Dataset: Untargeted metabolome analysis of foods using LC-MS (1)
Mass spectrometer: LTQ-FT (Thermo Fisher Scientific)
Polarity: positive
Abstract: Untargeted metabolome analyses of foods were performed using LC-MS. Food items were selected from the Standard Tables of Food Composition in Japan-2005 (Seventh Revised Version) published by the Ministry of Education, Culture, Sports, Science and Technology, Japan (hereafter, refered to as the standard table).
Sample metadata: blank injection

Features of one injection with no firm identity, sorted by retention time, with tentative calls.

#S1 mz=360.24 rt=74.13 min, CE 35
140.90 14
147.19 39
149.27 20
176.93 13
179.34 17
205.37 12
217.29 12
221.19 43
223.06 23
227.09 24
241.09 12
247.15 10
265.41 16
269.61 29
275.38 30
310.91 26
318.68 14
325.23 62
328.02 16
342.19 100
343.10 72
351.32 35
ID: Tentative composition C18H34NO6+. The call may need more than this one scan. The spectrum may be mixed.

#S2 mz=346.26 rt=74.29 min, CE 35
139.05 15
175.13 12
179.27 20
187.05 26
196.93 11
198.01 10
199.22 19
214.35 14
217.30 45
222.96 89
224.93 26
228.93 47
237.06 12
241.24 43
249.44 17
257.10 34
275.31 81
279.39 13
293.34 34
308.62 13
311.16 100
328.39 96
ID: Tentative composition C18H36NO5+. The call may need more than this one scan.

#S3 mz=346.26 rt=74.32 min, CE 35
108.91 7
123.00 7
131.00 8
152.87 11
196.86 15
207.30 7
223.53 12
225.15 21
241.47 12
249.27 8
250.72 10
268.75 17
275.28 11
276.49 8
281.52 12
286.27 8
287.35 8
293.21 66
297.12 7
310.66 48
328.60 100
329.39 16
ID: Tentative composition C18H36NO5+. The call may need more than this one scan.
